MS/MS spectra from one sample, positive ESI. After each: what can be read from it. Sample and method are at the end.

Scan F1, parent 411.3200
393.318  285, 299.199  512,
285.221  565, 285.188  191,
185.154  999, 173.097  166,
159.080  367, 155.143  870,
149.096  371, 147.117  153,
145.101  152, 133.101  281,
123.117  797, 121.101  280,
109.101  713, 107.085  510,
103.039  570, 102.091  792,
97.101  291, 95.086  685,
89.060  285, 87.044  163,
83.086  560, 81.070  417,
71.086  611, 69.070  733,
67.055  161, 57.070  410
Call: Small ions: 147.117 C11H15+, 145.101 C11H13+, 123.117 C9H15+, 109.101 C8H13+, 107.085 C8H11+, 103.039 C4H7O3+, 97.101 C7H13+, 95.086 C7H11+, 89.060 C4H9O2+, 87.044 C4H7O2+, 83.086 C6H11+, 81.070 C6H9+, 71.086 C5H11+, 69.070 C5H9+, 67.055 C5H7+, 57.070 C4H9+. Commonly read as 89.060 (polyethylene glycol unit), though other structures fit. Formula candidates: C23H43N2O4+ (92% of fragment height). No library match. RT 5.6 min.

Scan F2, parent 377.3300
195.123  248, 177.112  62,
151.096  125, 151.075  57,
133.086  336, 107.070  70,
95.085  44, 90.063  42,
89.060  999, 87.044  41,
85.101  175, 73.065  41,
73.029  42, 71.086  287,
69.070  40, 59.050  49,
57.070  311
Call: Small ions: 107.070 C4H11O3+, 89.060 C4H9O2+, 85.101 C6H13+, 71.086 C5H11+, 57.070 C4H9+. Commonly read as 89.060 (polyethylene glycol unit), though other structures fit. No formula scored well. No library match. RT 5.6 min.

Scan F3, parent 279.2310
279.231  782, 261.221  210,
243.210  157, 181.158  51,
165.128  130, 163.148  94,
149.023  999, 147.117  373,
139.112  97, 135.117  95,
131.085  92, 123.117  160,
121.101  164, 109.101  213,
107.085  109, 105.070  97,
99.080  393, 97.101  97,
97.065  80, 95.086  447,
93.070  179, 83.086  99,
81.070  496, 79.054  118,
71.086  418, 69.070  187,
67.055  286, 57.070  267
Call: Ion formula C18H31O2+; adduct and structure open. Likely class: Fatty Acyls. RT 5.6 min.
Annotated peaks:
57.070 C4H9+
67.055 C5H7+
69.070 C5H9+
71.086 C5H11+
79.054 C6H7+
81.070 C6H9+
83.086 C6H11+
93.070 C7H9+
95.086 C7H11+
97.065 C6H9O+
97.101 C7H13+
99.080 C6H11O+
105.070 C8H9+
107.085 C8H11+
109.101 C8H13+
123.117 C9H15+
131.085 C10H11+
135.117 C10H15+
139.112 C9H15O+
147.117 C11H15+
163.148 C12H19+
165.128 C11H17O+
181.158 C12H21O+ (loss of C6H10O)
243.210 C18H27+ (loss of 2 H2O)
261.221 C18H29O+ (loss of H2O)
279.231 C18H31O2+ precursor

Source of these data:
Species: Rattus norvegicus
MS platform: Q Exactive
Preparation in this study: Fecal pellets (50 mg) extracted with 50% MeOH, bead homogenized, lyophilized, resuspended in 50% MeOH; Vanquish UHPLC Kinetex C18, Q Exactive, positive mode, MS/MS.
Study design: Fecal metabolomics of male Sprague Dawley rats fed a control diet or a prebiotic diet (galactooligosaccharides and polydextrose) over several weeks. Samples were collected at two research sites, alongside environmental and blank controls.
Material: feces
Data set: ONR RatStudy
MassIVE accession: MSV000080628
